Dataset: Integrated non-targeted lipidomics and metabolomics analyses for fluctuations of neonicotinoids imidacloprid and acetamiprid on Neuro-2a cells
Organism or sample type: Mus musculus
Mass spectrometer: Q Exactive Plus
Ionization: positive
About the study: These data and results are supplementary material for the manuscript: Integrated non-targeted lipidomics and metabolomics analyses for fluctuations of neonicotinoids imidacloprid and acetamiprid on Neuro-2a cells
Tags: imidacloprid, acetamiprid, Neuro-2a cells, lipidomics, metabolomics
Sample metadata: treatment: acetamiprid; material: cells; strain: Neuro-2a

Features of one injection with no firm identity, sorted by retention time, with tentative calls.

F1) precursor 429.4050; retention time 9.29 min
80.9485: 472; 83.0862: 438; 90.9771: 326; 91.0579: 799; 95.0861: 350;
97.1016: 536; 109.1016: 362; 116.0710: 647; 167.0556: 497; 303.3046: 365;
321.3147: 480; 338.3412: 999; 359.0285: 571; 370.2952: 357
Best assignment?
Small ions: 116.0710 C5H10NO2+, 109.1016 C8H13+, 97.1016 C7H13+, 95.0861 C7H11+, 83.0862 C6H11+.

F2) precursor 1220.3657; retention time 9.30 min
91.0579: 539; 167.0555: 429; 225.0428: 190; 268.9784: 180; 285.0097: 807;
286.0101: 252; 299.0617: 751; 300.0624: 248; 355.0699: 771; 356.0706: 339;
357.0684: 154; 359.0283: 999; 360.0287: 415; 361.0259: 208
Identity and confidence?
Reads as siloxane background ion. Confidence 0.95.

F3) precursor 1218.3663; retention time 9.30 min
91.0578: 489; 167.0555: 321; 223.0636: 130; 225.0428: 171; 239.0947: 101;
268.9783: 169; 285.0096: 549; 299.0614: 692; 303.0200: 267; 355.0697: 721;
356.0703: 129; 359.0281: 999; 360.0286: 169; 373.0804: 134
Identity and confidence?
Reads as siloxane background ion. Confidence 0.95.
